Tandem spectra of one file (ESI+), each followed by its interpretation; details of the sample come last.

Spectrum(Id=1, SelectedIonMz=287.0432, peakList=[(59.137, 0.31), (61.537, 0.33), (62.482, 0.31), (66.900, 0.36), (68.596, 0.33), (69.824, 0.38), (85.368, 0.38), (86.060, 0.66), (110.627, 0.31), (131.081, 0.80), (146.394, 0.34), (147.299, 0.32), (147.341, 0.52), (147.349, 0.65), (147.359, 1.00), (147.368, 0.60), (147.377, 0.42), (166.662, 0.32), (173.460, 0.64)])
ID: Ion formula probably C10H13N4O2S2+. The selected precursor is its M+2 isotope peak. Elutes at 7.9 min. Collision energy 35.

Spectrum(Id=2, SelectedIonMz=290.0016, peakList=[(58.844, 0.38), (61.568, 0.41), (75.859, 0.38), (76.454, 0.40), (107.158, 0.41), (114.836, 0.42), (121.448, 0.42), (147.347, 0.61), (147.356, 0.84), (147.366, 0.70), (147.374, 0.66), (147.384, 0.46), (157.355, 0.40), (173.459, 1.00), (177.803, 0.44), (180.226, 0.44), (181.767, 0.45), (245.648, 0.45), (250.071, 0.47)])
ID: Ion formula probably C10H9N3NaO2S2+. This ion alone may not settle the call. Much of the strong signal is not assigned to this ion. Elutes at 8.0 min. Collision energy 35.

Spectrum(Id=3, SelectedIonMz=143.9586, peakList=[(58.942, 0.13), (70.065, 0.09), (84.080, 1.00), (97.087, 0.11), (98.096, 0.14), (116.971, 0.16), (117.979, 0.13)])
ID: Likely inorganic or metal-containing ion. A better scan would help confirm this. Estimated probability 0.78. The spectrum may be mixed. Elutes at 8.0 min. Collision energy 35.

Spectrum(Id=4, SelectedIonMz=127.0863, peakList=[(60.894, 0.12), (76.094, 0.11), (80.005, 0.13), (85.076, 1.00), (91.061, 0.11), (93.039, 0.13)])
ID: Losses from the precursor: C2H2O to 85.076. C6H11N2O+; most likely C6H10N2O as [M+H]+. No structure assigned. Estimated probability 0.86. Elutes at 8.0 min. Collision energy 35.

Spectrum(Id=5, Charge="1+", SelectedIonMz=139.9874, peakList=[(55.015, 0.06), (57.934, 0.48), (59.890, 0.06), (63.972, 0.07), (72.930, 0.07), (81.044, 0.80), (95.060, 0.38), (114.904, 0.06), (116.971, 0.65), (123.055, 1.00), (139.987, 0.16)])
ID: Likely inorganic or metal-containing ion. A better scan would help confirm this. Estimated probability 0.78. Elutes at 8.0 min. Collision energy 35.

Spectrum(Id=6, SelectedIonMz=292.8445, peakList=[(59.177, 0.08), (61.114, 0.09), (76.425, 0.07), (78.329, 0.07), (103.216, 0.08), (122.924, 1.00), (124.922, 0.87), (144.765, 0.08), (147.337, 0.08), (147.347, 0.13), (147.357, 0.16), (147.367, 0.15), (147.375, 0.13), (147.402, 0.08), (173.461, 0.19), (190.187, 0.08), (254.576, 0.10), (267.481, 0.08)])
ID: Likely inorganic or metal-containing ion. A better scan would help confirm this. Estimated probability 0.78. Elutes at 8.1 min. Collision energy 35.

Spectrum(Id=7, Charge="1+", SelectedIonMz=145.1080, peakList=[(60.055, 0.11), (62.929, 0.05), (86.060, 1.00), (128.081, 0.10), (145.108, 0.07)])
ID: Losses from the precursor: NH3 to 128.081. Likely 4-guanidinobutanamide, NC(=O)CCCN=C(N)N (C5H12N4O, [M+H]+). Estimated probability 0.82. Elutes at 8.1 min. Collision energy 35.
Candidates for C5H12N4O [M+H]+, with the chance of each: 4-guanidinobutanamide, NC(=O)CCCN=C(N)N, p=82%; other, p=18%

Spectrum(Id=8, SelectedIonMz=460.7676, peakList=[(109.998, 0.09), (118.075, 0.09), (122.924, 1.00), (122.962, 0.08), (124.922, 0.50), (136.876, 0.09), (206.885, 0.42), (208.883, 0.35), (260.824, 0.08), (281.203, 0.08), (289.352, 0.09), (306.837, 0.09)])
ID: Likely inorganic or metal-containing ion. Estimated probability 0.80. Elutes at 8.1 min. Collision energy 35.

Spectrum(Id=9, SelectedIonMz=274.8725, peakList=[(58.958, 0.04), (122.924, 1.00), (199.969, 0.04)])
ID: Likely inorganic or metal-containing ion. Estimated probability 0.65. Elutes at 8.1 min. Collision energy 35.

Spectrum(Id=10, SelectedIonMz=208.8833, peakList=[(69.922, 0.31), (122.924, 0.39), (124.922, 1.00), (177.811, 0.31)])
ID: Likely inorganic or metal-containing ion. Estimated probability 0.65. Elutes at 8.1 min. Collision energy 35.

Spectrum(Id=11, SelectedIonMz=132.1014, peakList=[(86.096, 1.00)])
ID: Losses from the precursor: CH2O2 to 86.096. C6H14NO2+; most likely C6H13NO2 as [M+H]+. No structure assigned. Class: Carboxylic acids and derivatives. Estimated probability 0.83. Elutes at 8.1 min. Collision energy 35.
Candidates for C6H13NO2 [M+H]+, with the chance of each: Isoleucine, CCC(C)C(N)C(=O)O, p=30%; Leucine, CC(C)CC(N)C(=O)O, p=5%; other, p=65%

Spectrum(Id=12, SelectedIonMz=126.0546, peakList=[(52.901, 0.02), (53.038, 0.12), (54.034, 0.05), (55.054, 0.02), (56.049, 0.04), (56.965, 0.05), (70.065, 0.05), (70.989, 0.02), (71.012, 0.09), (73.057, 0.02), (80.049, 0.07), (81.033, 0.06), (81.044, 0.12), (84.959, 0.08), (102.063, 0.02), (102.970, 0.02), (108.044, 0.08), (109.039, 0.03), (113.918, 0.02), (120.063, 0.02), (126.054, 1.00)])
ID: Losses from the precursor: H2O to 108.044, CH3NO to 81.033, CH2O2 to 80.049. C6H8NO2+; most likely C6H7NO2 as [M+H]+. No structure assigned. Estimated probability 0.92. Elutes at 8.2 min. Collision energy 35.
Candidates for C6H7NO2 [M+H]+, with the chance of each: 2-methyl-4H-1,4-oxazepin-5-one, CC1=CNC(=O)C=CO1, p=8%; Cc1c[nH]c(=O)cc1O, p=7%; 2H-oxazocin-6-ol, Oc1ccc[nH]occ1, p=4%; 4-hydroxy-2-methyl-3H-pyridin-6-one, CC1=NC(=O)C=C(O)C1, p=4%; other, p=77%

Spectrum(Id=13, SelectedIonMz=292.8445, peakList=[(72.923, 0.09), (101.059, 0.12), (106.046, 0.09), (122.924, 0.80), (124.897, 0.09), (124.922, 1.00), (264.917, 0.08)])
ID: Likely inorganic or metal-containing ion. Estimated probability 0.80. Elutes at 8.2 min. Collision energy 35.

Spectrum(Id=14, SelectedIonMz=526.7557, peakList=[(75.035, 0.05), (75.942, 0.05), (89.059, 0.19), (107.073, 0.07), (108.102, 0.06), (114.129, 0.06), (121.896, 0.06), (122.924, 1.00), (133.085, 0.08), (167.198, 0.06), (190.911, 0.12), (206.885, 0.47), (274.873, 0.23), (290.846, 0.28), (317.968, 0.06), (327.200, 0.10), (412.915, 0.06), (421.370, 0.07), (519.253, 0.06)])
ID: Likely inorganic or metal-containing ion. Estimated probability 0.80. Elutes at 8.2 min. Collision energy 35.

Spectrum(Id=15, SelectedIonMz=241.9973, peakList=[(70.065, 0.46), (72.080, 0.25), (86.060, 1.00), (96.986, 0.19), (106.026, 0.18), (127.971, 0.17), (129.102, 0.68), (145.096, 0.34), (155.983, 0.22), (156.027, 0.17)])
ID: No confident formula. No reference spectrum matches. The spectrum may be mixed. Elutes at 8.2 min. Collision energy 35.

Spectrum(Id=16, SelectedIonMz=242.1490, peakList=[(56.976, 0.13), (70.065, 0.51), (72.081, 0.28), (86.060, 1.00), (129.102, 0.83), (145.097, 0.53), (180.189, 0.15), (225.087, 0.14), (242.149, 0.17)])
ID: Ion formula probably C11H20N3O3+. A better scan would help confirm this. Estimated probability 0.73. Elutes at 8.2 min. Collision energy 35.

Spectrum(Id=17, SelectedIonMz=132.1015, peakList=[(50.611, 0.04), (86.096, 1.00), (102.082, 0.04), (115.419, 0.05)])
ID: Losses from the precursor: CH2O2 to 86.096. C6H14NO2+; most likely C6H13NO2 as [M+H]+. No structure assigned. Class: Carboxylic acids and derivatives. Estimated probability 0.84. Elutes at 8.2 min. Collision energy 35.
Candidates for C6H13NO2 [M+H]+, with the chance of each: Isoleucine, CCC(C)C(N)C(=O)O, p=30%; Leucine, CC(C)CC(N)C(=O)O, p=6%; other, p=64%

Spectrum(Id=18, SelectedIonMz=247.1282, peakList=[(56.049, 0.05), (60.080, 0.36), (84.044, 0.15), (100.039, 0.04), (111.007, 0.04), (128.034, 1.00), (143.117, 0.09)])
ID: Ion formula probably C10H19N2O5+. Estimated probability 0.80. Elutes at 8.2 min. Collision energy 35.

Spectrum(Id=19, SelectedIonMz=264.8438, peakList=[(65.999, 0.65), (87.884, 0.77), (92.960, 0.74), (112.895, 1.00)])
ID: Likely inorganic or metal-containing ion. Estimated probability 0.65. The spectrum may be mixed. Elutes at 8.2 min. Collision energy 35.

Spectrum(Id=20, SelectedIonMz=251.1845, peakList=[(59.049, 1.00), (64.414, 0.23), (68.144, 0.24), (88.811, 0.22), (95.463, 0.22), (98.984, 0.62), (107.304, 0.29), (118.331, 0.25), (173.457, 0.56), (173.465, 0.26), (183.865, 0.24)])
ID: Ion formula probably C12H27O5+. Much of the strong signal is not assigned to this ion. Elutes at 8.2 min. Collision energy 35.

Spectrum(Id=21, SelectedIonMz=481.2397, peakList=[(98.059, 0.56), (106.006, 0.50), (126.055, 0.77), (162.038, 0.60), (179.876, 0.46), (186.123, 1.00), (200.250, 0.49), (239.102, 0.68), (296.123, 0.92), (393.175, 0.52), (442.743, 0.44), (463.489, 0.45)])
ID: C21H33N6O7+; most likely C21H32N6O7 as [M+H]+. No structure assigned. A better scan would help confirm this. Estimated probability 0.85. Elutes at 8.3 min. Collision energy 35.
Candidates for C21H32N6O7 [M+H]+, with the chance of each: CC(NC(=O)C1CCCN1C(=O)CNC(=O)C1CC(O)CN1C(=O)C1CCCN1C=O)C(N)=O (in silico), p=18%; other, p=82%

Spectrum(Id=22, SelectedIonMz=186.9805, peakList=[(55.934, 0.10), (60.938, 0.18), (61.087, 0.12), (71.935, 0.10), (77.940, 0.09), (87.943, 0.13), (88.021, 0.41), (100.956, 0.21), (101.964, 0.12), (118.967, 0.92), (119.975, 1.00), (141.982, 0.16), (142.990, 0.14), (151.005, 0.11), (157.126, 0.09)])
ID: Likely inorganic or metal-containing ion. Estimated probability 0.80. Elutes at 8.3 min. Collision energy 35.

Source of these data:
Sample origin: Homo sapiens
Instrument: Obitrap ID-X Tribrid
Run details: decomposition stage: Skeletonised; clinical group: deceased body donor; method: HILIC, positive ESI, metabolomics; material: tibial bone; time: 219 days post-mortem
Project: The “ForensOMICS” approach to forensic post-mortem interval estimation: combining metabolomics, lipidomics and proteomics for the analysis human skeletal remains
